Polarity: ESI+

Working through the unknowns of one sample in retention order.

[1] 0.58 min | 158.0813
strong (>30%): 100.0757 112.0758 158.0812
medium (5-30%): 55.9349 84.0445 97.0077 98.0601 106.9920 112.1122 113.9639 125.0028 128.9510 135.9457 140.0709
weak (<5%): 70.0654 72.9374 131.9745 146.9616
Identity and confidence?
C7H12NO3+; most likely C7H11NO3 as [M+H]+. No structure assigned.
Assigned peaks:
158.0812 = precursor
140.0709 = C7H10NO2+
112.0758 = C6H10NO+
100.0757 = C5H10NO+
98.0601 = C5H8NO+
84.0445 = C4H6NO+
70.0654 = C4H8N+
Ranked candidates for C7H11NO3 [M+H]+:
N-acetylproline, CC(=O)N1CCCC1C(=O)O (14%)
none of these (86%)

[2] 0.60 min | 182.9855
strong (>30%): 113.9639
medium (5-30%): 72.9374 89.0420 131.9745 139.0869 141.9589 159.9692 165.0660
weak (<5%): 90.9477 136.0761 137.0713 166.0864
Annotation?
Reads as inorganic or metal-containing ion.

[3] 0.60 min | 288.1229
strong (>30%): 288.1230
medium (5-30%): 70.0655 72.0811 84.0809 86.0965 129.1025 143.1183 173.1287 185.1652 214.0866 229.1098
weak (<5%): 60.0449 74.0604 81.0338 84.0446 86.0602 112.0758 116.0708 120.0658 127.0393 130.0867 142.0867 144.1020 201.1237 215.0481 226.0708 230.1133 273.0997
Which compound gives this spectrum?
Tentative composition C16H18NO4+.
Assigned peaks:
288.1230 = precursor
273.0997 = C15H15NO4+•
229.1098 = C14H15NO2+•
214.0866 = C13H12NO2+
142.0867 = C7H12NO2+
130.0867 = C6H12NO2+
127.0393 = C6H7O3+
120.0658 = C4H10NO3+
116.0708 = C5H10NO2+
112.0758 = C6H10NO+
86.0965 = C5H12N+
86.0602 = C4H8NO+
84.0809 = C5H10N+
84.0446 = C4H6NO+
81.0338 = C5H5O+
74.0604 = C3H8NO+
72.0811 = C4H10N+
70.0655 = C4H8N+
60.0449 = C2H6NO+

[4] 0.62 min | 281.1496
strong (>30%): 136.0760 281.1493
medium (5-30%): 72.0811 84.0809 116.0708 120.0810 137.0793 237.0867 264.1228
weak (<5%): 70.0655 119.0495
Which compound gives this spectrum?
Tentatively Val-Tyr, CC(C)C(N)C(=O)NC(Cc1ccc(O)cc1)C(=O)O or a related isomer (C14H20N2O4, [M+H]+). Likely class: Carboxylic acids and derivatives.
Assigned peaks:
281.1493 = precursor
264.1228 = C14H18NO4+
237.0867 = C11H13N2O4+
136.0760 = C8H10NO+
120.0810 = C8H10N+
119.0495 = C8H7O+
116.0708 = C5H10NO2+
84.0809 = C5H10N+
72.0811 = C4H10N+
70.0655 = C4H8N+
Ranked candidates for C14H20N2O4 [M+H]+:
Val-Tyr, CC(C)C(N)C(=O)NC(Cc1ccc(O)cc1)C(=O)O (21%)
Tyrosyl-Valine, CC(C)C(NC(=O)C(N)Cc1ccc(O)cc1)C(=O)O (5%)
none of these (74%)

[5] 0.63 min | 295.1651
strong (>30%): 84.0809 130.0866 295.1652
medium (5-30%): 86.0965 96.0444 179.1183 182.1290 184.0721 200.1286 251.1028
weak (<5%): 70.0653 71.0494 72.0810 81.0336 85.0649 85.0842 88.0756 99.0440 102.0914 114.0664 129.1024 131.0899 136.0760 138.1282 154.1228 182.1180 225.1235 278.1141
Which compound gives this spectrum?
Low-mass fragments fit 154.1228 C9H16NO+, 138.1282 C9H16N+, 130.0866 C6H12NO2+, 129.1024 C6H13N2O+, 114.0664 C4H8N3O+, 102.0914 C5H12NO+, 99.0440 C5H7O2+, 96.0444 C5H6NO+, 88.0756 C4H10NO+, 86.0965 C5H12N+, 85.0649 C5H9O+, 84.0809 C5H10N+, 81.0336 C5H5O+, 72.0810 C4H10N+, 71.0494 C4H7O+, 70.0653 C4H8N+. Often a marker: 84.0809 (lysine or pipecolate immonium); isomers are possible.

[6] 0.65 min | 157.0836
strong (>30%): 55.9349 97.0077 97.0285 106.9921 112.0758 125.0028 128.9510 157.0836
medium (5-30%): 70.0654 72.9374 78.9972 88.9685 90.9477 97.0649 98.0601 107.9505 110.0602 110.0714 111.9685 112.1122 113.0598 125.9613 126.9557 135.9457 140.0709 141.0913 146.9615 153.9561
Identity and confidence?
Low-mass fragments fit 113.0598 C6H9O2+, 112.0758 C6H10NO+, 110.0714 C5H8N3+, 110.0602 C6H8NO+, 98.0601 C5H8NO+, 97.0285 C5H5O2+.

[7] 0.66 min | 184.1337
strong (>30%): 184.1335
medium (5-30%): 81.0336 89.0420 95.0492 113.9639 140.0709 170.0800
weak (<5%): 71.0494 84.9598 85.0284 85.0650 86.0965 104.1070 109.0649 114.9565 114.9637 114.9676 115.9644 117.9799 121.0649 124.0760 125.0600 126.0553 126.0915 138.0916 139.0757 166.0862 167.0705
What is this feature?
Tentative composition C10H18NO2+. This scan alone may not settle the call.
Assigned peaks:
184.1335 = precursor
140.0709 = C7H10NO2+
139.0757 = C8H11O2+
138.0916 = C8H12NO+
126.0915 = C7H12NO+
126.0553 = C6H8NO2+
125.0600 = C7H9O2+
124.0760 = C7H10NO+
121.0649 = C8H9O+
109.0649 = C7H9O+
104.1070 = C5H14NO+
95.0492 = C6H7O+
86.0965 = C5H12N+
85.0650 = C5H9O+
85.0284 = C4H5O2+
81.0336 = C5H5O+
71.0494 = C4H7O+

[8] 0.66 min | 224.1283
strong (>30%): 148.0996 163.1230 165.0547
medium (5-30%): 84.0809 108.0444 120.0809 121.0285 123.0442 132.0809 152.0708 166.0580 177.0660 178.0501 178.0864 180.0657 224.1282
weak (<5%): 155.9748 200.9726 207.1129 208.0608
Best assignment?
Tentative composition C12H18NO3+.
Assigned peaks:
224.1282 = precursor
180.0657 = C9H10NO3+
178.0864 = C10H12NO2+
165.0547 = C9H9O3+
152.0708 = C8H10NO2+
132.0809 = C9H10N+
123.0442 = C7H7O2+
121.0285 = C7H5O2+
120.0809 = C8H10N+
108.0444 = C6H6NO+
84.0809 = C5H10N+

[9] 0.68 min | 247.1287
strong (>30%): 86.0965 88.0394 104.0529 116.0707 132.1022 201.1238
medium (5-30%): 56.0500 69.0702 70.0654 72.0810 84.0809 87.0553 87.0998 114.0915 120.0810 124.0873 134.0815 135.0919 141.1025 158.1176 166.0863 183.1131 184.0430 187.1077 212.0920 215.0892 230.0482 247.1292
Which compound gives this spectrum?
Tentatively Asp-Ile, CCC(C)C(NC(=O)C(N)CC(=O)O)C(=O)O or a related isomer (C10H18N2O5, [M+H]+). Likely class: Carboxylic acids and derivatives.
Assigned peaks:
247.1292 = precursor
212.0920 = C10H14NO4+
201.1238 = C9H17N2O3+
187.1077 = C8H15N2O3+
183.1131 = C9H15N2O2+
166.0863 = C9H12NO2+
158.1176 = C8H16NO2+
141.1025 = C7H13N2O+
135.0919 = C8H11N2+
134.0815 = C5H12NO3+
132.1022 = C6H14NO2+
120.0810 = C8H10N+
116.0707 = C5H10NO2+
114.0915 = C6H12NO+
88.0394 = C3H6NO2+
87.0553 = C3H7N2O+
86.0965 = C5H12N+
84.0809 = C5H10N+
72.0810 = C4H10N+
70.0654 = C4H8N+
69.0702 = C5H9+
56.0500 = C3H6N+
Ranked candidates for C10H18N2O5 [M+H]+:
Asp-Ile, CCC(C)C(NC(=O)C(N)CC(=O)O)C(=O)O (60%)
aspartylleucine, CC(C)CC(NC(=O)C(N)CC(=O)O)C(=O)O (11%)
none of these (29%)

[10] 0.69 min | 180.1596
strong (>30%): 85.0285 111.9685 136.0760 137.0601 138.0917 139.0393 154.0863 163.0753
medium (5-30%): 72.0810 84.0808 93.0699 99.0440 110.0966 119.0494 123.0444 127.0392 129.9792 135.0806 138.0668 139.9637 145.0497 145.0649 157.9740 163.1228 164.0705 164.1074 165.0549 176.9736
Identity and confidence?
Unassigned.

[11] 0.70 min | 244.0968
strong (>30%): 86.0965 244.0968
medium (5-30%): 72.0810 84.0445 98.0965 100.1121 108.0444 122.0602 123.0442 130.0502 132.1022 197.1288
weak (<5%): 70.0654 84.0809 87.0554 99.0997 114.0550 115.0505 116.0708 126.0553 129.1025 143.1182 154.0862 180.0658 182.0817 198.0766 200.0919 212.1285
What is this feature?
C14H14NO3+; most likely C14H13NO3 as [M+H]+. No structure assigned.

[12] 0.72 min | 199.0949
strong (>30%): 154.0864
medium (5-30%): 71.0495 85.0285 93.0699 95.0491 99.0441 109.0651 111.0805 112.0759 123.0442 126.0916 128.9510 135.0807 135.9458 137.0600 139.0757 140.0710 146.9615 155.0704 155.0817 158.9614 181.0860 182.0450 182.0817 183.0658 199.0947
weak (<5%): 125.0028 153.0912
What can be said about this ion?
Low-mass fragments fit 155.0817 C7H11N2O2+, 155.0704 C8H11O3+, 154.0864 C8H12NO2+, 140.0710 C7H10NO2+, 139.0757 C8H11O2+, 137.0600 C8H9O2+, 135.0807 C9H11O+, 126.0916 C7H12NO+, 123.0442 C7H7O2+, 111.0805 C7H11O+, 109.0651 C7H9O+, 99.0441 C5H7O2+, 95.0491 C6H7O+, 93.0699 C7H9+, 85.0285 C4H5O2+, 71.0495 C4H7O+.

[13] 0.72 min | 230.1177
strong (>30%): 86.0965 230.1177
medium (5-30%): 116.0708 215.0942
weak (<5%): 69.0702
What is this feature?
C14H16NO2+; most likely C14H15NO2 as [M+H]+. No structure assigned.

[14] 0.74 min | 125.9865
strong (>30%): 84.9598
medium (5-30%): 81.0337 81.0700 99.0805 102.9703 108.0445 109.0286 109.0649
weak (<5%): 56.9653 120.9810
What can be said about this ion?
Likely calcium adduct ion: CaC3H4NO2+.

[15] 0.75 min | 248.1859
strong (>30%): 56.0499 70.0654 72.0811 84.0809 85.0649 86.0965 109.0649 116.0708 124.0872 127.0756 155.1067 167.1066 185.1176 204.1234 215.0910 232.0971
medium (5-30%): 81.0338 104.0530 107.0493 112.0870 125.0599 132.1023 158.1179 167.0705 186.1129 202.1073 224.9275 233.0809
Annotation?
Tentative composition C12H26NO4+.
Assigned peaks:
204.1234 = C9H18NO4+
186.1129 = C9H16NO3+
185.1176 = C10H17O3+
167.1066 = C10H15O2+
158.1179 = C8H16NO2+
155.1067 = C9H15O2+
132.1023 = C6H14NO2+
127.0756 = C7H11O2+
125.0599 = C7H9O2+
116.0708 = C5H10NO2+
109.0649 = C7H9O+
107.0493 = C7H7O+
86.0965 = C5H12N+
85.0649 = C5H9O+
84.0809 = C5H10N+
81.0338 = C5H5O+
72.0811 = C4H10N+
70.0654 = C4H8N+
56.0499 = C3H6N+
Ranked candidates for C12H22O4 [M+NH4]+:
9-O-ethyl 1-O-methyl nonanedioate, CCOC(=O)CCCCCCCC(=O)OC (14%)
10-ethoxy-10-oxodecanoic acid, CCOC(=O)CCCCCCCCC(=O)O (5%)
none of these (81%)

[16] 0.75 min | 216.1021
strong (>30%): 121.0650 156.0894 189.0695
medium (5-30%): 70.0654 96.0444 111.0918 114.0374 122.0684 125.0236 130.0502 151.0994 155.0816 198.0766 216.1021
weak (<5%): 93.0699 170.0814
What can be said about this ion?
Composition C13H14NO2+; not identified further. This scan alone may not settle the call. Some main peaks are unassigned, so the spectrum may be mixed.

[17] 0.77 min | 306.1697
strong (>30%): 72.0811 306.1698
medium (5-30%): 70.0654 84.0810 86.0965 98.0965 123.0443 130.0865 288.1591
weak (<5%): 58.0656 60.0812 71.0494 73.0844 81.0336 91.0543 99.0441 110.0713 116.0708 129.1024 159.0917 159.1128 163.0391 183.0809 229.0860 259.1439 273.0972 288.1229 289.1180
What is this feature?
Tentative composition C17H24NO4+. This scan alone may not settle the call.
Assigned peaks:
306.1698 = precursor
288.1591 = C17H22NO3+
229.0860 = C14H13O3+
163.0391 = C9H7O3+
130.0865 = C6H12NO2+
123.0443 = C7H7O2+
116.0708 = C5H10NO2+
99.0441 = C5H7O2+
98.0965 = C6H12N+
91.0543 = C7H7+
86.0965 = C5H12N+
84.0810 = C5H10N+
81.0336 = C5H5O+
72.0811 = C4H10N+
71.0494 = C4H7O+
70.0654 = C4H8N+
60.0812 = C3H10N+
58.0656 = C3H8N+

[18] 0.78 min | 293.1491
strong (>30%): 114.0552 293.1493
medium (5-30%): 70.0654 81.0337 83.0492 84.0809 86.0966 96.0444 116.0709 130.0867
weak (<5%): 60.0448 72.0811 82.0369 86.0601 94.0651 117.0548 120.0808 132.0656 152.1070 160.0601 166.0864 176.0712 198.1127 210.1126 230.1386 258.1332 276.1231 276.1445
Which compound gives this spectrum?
C15H21N2O4+; most likely C15H20N2O4 as [M+H]+. No structure assigned. This scan alone may not settle the call.
Assigned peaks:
293.1493 = precursor
276.1231 = C15H18NO4+
210.1126 = C11H16NO3+
198.1127 = C10H16NO3+
176.0712 = C10H10NO2+
166.0864 = C9H12NO2+
160.0601 = C6H10NO4+
152.1070 = C9H14NO+
132.0656 = C5H10NO3+
130.0867 = C6H12NO2+
120.0808 = C8H10N+
117.0548 = C5H9O3+
116.0709 = C5H10NO2+
114.0552 = C5H8NO2+
96.0444 = C5H6NO+
94.0651 = C6H8N+
86.0966 = C5H12N+
86.0601 = C4H8NO+
84.0809 = C5H10N+
83.0492 = C5H7O+
81.0337 = C5H5O+
72.0811 = C4H10N+
70.0654 = C4H8N+
60.0448 = C2H6NO+

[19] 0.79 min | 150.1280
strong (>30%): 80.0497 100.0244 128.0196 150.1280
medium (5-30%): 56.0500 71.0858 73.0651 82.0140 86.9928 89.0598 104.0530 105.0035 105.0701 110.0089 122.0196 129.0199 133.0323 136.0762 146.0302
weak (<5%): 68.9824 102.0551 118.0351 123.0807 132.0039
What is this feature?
Low-mass fragments fit 105.0701 C8H9+, 80.0497 C5H6N+, 71.0858 C5H11+, 56.0500 C3H6N+.
